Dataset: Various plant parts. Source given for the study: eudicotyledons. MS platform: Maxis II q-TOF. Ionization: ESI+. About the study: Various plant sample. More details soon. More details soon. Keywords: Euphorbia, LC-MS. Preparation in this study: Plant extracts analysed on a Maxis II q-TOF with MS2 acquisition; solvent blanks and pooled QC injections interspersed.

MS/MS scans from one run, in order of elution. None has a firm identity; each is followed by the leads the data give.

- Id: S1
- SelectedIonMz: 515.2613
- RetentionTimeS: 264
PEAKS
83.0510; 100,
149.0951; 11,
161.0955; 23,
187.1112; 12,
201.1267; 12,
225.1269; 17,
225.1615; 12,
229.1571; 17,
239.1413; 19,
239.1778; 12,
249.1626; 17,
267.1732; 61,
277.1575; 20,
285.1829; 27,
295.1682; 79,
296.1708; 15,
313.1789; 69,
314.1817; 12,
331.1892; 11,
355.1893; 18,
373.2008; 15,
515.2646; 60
Tentative composition C29H39O8+. Likely class: Prenol lipids.
Peaks:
- 515.2646 C29H39O8+ precursor
- 373.2008 C22H29O5+ (loss of C7H10O3)
- 355.1893 C22H27O4+ (loss of C7H12O4)
- 331.1892 C20H27O4+ (loss of C9H12O4)
- 313.1789 C20H25O3+
- 295.1682 C20H23O2+
- 285.1829 C19H25O2+
- 277.1575 C20H21O+
- 267.1732 C19H23O+
- 249.1626 C19H21+
- 239.1778 C18H23+
- 239.1413 C17H19O+
- 229.1571 C16H21O+
- 225.1615 C17H21+
- 225.1269 C16H17O+
- 201.1267 C14H17O+
- 187.1112 C13H15O+
- 161.0955 C11H13O+
- 149.0951 C10H13O+

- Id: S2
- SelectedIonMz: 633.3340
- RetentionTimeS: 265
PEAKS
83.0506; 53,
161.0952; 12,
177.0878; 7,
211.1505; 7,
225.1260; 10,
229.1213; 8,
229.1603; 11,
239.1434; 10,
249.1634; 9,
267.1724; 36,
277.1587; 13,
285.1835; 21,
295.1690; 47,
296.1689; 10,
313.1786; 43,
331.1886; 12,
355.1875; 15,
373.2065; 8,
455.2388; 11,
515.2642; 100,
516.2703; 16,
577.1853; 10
Tentative composition C33H49N2O10+. Another ion of the same compound would help confirm this.
Peaks:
- 373.2065 C15H33O10+
- 296.1689 C12H26NO7+
- 295.1690 C20H23O2+
- 277.1587 C20H21O+
- 249.1634 C19H21+
- 239.1434 C17H19O+
- 229.1603 C16H21O+
- 229.1213 C15H17O2+
- 225.1260 C16H17O+
- 177.0878 C6H13N2O4+
- 161.0952 C11H13O+
- 83.0506 C5H7O+

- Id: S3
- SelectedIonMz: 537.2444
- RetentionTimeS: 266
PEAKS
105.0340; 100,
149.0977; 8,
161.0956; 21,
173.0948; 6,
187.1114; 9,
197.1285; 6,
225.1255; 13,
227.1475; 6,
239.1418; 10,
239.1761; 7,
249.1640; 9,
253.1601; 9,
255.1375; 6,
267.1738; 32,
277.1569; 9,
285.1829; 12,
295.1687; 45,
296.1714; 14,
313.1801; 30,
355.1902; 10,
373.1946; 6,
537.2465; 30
Tentative composition C29H38NaO8+. Another ion of the same compound would help confirm this.
Peaks:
- 537.2465 C29H38NaO8+ precursor
- 253.1601 C18H21O+
- 249.1640 C19H21+
- 187.1114 C13H15O+
- 161.0956 C11H13O+
- 149.0977 C10H13O+
- 105.0340 C7H5O+

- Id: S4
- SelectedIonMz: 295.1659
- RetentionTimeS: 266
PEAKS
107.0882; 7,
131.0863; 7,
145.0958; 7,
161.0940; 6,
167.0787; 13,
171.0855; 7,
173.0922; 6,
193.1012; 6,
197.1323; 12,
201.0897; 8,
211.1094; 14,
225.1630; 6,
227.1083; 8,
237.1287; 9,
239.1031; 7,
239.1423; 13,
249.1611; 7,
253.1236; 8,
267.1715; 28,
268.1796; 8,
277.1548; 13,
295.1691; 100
Tentative composition C20H23O2+. A better scan would help confirm this.
Peaks:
- 295.1691 C20H23O2+ precursor
- 277.1548 C20H21O+ (loss of H2O)
- 267.1715 C19H23O+ (loss of CO)
- 253.1236 C17H17O2+ (loss of C3H6)
- 249.1611 C19H21+ (loss of CH2O2)
- 239.1423 C17H19O+ (loss of C3H4O)
- 237.1287 C17H17O+ (loss of C3H6O)
- 227.1083 C15H15O2+ (loss of C5H8)
- 225.1630 C17H21+ (loss of C3H2O2)
- 211.1094 C15H15O+ (loss of C5H8O)
- 201.0897 C13H13O2+ (loss of C7H10)
- 197.1323 C15H17+ (loss of C5H6O2)
- 193.1012 C15H13+ (loss of C5H10O2)
- 161.0940 C11H13O+ (loss of C9H10O)
- 131.0863 C10H11+ (loss of C10H12O2)

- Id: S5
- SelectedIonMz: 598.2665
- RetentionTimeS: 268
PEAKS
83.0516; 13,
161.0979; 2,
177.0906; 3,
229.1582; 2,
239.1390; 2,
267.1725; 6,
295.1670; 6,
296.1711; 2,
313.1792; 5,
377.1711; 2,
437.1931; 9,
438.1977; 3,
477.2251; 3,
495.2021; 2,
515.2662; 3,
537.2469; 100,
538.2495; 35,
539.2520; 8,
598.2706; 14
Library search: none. Ranked ion formulas (unconfirmed): C32H40NO10+ (87% of fragment height).

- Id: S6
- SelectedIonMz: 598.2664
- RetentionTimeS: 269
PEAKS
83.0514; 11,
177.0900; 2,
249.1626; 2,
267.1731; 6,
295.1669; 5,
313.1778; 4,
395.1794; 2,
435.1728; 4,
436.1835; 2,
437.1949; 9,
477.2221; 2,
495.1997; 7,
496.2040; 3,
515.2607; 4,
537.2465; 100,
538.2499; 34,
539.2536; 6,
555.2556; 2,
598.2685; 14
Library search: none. Ranked ion formulas (unconfirmed): C32H40NO10+ (90% of fragment height).

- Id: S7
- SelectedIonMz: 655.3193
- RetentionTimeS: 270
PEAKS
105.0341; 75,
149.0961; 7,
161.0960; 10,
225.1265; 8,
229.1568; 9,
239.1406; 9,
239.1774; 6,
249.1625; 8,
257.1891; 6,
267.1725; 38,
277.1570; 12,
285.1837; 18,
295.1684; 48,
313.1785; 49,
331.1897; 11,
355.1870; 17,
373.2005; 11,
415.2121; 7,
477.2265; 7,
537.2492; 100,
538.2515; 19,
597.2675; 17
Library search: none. Ranked ion formulas (unconfirmed): C29H51O16+ (96% of fragment height).

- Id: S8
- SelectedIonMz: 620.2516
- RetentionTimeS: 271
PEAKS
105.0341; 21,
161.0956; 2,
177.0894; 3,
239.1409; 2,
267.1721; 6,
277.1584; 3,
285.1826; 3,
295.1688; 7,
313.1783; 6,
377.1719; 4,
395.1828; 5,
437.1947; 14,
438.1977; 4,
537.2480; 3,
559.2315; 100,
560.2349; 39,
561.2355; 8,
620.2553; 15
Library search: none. Ranked ion formulas (unconfirmed): C27H42NO15+ (97% of fragment height); C34H38NO10+ (97% of fragment height).

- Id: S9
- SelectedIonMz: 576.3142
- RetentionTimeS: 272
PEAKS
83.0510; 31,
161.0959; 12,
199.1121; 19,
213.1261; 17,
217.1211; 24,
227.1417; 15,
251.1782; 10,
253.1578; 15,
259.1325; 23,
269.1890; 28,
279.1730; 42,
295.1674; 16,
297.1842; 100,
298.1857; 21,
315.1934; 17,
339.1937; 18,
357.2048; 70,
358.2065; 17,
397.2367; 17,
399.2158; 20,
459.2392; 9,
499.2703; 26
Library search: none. Ranked ion formulas (unconfirmed): C24H51NO12P+ (94% of fragment height); C31H46NO9+ (94% of fragment height).

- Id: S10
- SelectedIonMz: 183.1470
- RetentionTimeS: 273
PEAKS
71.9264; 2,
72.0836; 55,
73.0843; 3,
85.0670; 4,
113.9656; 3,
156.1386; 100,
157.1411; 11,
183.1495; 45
Ion C10H19N2O+, likely [M+H]+ of C10H18N2O; structure open. A better scan would help confirm this.
Peaks:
- 183.1495 C10H19N2O+ precursor
- 156.1386 C9H18NO+ (loss of HCN)

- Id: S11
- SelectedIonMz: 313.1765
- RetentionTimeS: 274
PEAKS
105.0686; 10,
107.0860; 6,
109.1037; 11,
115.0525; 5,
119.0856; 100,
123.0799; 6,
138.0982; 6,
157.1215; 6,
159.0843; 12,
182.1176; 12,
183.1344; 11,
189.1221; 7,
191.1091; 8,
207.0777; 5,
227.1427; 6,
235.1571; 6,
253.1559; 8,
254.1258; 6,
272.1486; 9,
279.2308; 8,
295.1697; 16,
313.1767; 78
Tentative composition C20H25O3+. A better scan would help confirm this.
Peaks:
- 313.1767 C20H25O3+ precursor
- 295.1697 C20H23O2+ (loss of H2O)
- 253.1559 C18H21O+ (loss of C2H4O2)
- 227.1427 C16H19O+ (loss of C4H6O2)
- 157.1215 C9H17O2+ (loss of C11H8O)
- 123.0799 C8H11O+ (loss of C12H14O2)
- 119.0856 C9H11+ (loss of C11H14O3)
- 115.0525 C9H7+ (loss of C11H18O3)
- 107.0860 C8H11+
- 105.0686 C8H9+

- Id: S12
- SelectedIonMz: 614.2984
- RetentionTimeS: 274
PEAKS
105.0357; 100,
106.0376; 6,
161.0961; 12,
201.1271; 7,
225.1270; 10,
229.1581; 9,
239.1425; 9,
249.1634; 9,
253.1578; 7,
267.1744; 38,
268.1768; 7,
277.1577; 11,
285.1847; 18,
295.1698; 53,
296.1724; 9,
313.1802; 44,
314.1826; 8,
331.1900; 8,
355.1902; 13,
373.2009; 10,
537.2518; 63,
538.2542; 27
Ion C33H44NO10+, likely [M+NH4]+ of C33H40O10; structure open.
Peaks:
- 537.2518 C31H37O8+ (loss of C2H7NO2)
- 373.2009 C22H29O5+
- 355.1902 C22H27O4+
- 331.1900 C20H27O4+
- 313.1802 C20H25O3+
- 295.1698 C20H23O2+
- 285.1847 C19H25O2+
- 277.1577 C20H21O+
- 267.1744 C19H23O+
- 253.1578 C18H21O+
- 249.1634 C19H21+
- 239.1425 C17H19O+
- 229.1581 C16H21O+
- 225.1270 C16H17O+
- 201.1271 C14H17O+
- 161.0961 C11H13O+

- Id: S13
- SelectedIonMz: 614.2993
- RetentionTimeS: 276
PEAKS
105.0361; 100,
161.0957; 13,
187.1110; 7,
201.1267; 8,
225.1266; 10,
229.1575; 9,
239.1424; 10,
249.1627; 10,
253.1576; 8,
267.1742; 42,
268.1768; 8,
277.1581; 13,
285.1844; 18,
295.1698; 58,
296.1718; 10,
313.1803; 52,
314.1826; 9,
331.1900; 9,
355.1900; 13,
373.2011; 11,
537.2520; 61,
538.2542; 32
Ion C33H44NO10+, likely [M+NH4]+ of C33H40O10; structure open.
Peaks:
- 537.2520 C31H37O8+ (loss of C2H7NO2)
- 373.2011 C22H29O5+
- 355.1900 C22H27O4+
- 331.1900 C20H27O4+
- 313.1803 C20H25O3+
- 295.1698 C20H23O2+
- 285.1844 C19H25O2+
- 277.1581 C20H21O+
- 267.1742 C19H23O+
- 253.1576 C18H21O+
- 249.1627 C19H21+
- 239.1424 C17H19O+
- 229.1575 C16H21O+
- 225.1266 C16H17O+
- 201.1267 C14H17O+
- 187.1110 C13H15O+
- 161.0957 C11H13O+

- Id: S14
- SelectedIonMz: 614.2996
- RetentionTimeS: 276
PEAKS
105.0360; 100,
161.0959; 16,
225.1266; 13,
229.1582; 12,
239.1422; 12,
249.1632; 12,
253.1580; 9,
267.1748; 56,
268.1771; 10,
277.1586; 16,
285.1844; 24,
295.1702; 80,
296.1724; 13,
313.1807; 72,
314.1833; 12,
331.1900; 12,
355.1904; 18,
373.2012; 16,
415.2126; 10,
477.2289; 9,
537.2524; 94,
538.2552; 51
Ion C33H44NO10+, likely [M+NH4]+ of C33H40O10; structure open.
Peaks:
- 537.2524 C31H37O8+ (loss of C2H7NO2)
- 477.2289 C29H33O6+ (loss of C4H11NO4)
- 415.2126 C24H31O6+ (loss of C9H13NO4)
- 373.2012 C22H29O5+
- 355.1904 C22H27O4+
- 331.1900 C20H27O4+
- 313.1807 C20H25O3+
- 295.1702 C20H23O2+
- 285.1844 C19H25O2+
- 277.1586 C20H21O+
- 267.1748 C19H23O+
- 253.1580 C18H21O+
- 249.1632 C19H21+
- 239.1422 C17H19O+
- 229.1582 C16H21O+
- 225.1266 C16H17O+
- 161.0959 C11H13O+

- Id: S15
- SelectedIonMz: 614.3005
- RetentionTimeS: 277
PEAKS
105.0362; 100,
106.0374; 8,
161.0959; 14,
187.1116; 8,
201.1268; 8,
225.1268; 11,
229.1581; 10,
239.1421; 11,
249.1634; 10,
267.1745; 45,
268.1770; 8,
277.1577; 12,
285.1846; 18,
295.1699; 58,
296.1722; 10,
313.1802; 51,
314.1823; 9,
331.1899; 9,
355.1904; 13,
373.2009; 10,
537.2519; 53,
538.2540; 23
Ion C33H44NO10+, likely [M+NH4]+ of C33H40O10; structure open.
Peaks:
- 537.2519 C31H37O8+ (loss of C2H7NO2)
- 373.2009 C22H29O5+
- 355.1904 C22H27O4+
- 331.1899 C20H27O4+
- 313.1802 C20H25O3+
- 295.1699 C20H23O2+
- 285.1846 C19H25O2+
- 277.1577 C20H21O+
- 267.1745 C19H23O+
- 249.1634 C19H21+
- 239.1421 C17H19O+
- 229.1581 C16H21O+
- 225.1268 C16H17O+
- 201.1268 C14H17O+
- 187.1116 C13H15O+
- 161.0959 C11H13O+

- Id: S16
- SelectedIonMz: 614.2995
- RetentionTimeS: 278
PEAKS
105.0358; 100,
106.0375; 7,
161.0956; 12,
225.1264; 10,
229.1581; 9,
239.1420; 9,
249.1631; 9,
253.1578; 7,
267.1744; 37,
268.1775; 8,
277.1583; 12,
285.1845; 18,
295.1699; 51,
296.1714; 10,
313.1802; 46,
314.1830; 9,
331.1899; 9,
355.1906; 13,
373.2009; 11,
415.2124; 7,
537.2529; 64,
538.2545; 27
Ion formula C31H45NNaO10+; adduct and structure open. Another ion of the same compound would help confirm this.
Peaks:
- 295.1699 C20H23O2+
- 161.0956 C11H13O+

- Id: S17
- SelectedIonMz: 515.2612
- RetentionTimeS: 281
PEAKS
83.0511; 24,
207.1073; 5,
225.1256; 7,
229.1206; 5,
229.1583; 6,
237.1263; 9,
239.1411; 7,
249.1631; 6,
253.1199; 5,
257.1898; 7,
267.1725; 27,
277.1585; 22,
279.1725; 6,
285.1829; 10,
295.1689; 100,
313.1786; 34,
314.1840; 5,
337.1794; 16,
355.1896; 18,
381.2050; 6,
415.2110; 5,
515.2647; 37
Tentative composition C29H39O8+. Likely class: Prenol lipids.
Peaks:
- 515.2647 C29H39O8+ precursor
- 415.2110 C24H31O6+ (loss of C5H8O2)
- 381.2050 C24H29O4+ (loss of C5H10O4)
- 355.1896 C22H27O4+ (loss of C7H12O4)
- 337.1794 C22H25O3+ (loss of C7H14O5)
- 313.1786 C20H25O3+
- 295.1689 C20H23O2+
- 285.1829 C19H25O2+
- 279.1725 C20H23O+
- 277.1585 C20H21O+
- 267.1725 C19H23O+
- 257.1898 C18H25O+
- 253.1199 C17H17O2+
- 249.1631 C19H21+
- 239.1411 C17H19O+
- 237.1263 C17H17O+
- 229.1583 C16H21O+
- 229.1206 C15H17O2+
- 225.1256 C16H17O+

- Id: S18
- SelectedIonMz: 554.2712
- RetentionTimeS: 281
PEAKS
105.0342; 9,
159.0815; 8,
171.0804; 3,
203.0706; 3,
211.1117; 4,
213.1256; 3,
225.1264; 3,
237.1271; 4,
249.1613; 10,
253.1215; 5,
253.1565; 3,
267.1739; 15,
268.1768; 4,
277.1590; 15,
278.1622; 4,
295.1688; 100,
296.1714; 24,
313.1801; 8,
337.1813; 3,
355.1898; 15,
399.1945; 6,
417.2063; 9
Tentative composition C29H41NNaO8+. Another ion of the same compound would help confirm this.
Peaks:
- 211.1117 C15H15O+
- 159.0815 C11H11O+
- 105.0342 C7H5O+

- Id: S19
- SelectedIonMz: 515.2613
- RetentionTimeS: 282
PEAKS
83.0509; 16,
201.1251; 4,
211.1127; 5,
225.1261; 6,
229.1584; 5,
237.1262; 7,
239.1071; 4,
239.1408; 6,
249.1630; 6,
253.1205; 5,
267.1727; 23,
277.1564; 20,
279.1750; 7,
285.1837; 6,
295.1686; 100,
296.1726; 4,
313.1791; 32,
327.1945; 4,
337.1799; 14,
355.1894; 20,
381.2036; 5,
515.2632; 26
Ion C29H39O8+, likely [M+H]+ of C29H38O8; structure open.
Peaks:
- 515.2632 C29H39O8+ precursor
- 381.2036 C24H29O4+ (loss of C5H10O4)
- 355.1894 C22H27O4+ (loss of C7H12O4)
- 337.1799 C22H25O3+ (loss of C7H14O5)
- 313.1791 C20H25O3+
- 295.1686 C20H23O2+
- 285.1837 C19H25O2+
- 279.1750 C20H23O+
- 277.1564 C20H21O+
- 267.1727 C19H23O+
- 253.1205 C17H17O2+
- 249.1630 C19H21+
- 239.1408 C17H19O+
- 237.1262 C17H17O+
- 229.1584 C16H21O+
- 225.1261 C16H17O+
- 211.1127 C15H15O+

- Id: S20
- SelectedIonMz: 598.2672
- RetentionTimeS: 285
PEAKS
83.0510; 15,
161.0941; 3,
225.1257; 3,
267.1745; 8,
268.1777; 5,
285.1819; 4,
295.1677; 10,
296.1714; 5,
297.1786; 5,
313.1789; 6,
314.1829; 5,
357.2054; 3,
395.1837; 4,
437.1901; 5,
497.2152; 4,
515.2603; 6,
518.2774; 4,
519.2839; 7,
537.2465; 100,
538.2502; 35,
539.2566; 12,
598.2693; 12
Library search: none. Ranked ion formulas (unconfirmed): C32H40NO10+ (89% of fragment height).

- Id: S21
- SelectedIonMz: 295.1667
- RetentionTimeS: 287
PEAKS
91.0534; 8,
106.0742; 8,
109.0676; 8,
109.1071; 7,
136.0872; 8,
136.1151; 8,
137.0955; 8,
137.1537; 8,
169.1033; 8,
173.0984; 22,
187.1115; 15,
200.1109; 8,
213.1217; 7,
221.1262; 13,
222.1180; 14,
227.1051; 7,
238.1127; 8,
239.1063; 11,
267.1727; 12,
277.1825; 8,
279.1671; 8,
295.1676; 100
Tentative composition C20H23O2+. A better scan would help confirm this.

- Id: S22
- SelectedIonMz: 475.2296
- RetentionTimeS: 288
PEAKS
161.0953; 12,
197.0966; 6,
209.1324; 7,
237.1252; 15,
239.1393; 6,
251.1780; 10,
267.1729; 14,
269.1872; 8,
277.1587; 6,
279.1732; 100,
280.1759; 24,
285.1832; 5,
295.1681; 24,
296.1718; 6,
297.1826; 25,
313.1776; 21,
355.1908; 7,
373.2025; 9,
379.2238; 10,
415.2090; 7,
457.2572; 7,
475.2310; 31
Tentative composition C26H35O8+.
Peaks:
- 475.2310 C26H35O8+ precursor
- 415.2090 C24H31O6+ (loss of C2H4O2)
- 379.2238 C25H31O3+ (loss of CH4O5)
- 373.2025 C22H29O5+ (loss of C4H6O3)
- 355.1908 C22H27O4+ (loss of C4H8O4)
- 313.1776 C20H25O3+ (loss of C6H10O5)
- 297.1826 C20H25O2+ (loss of C6H10O6)
- 295.1681 C20H23O2+ (loss of C6H12O6)
- 285.1832 C19H25O2+ (loss of C7H10O6)
- 279.1732 C20H23O+ (loss of C6H12O7)
- 277.1587 C20H21O+ (loss of C6H14O7)
- 269.1872 C19H25O+
- 267.1729 C19H23O+
- 251.1780 C19H23+
- 237.1252 C17H17O+
- 209.1324 C16H17+
- 197.0966 C14H13O+
- 161.0953 C11H13O+
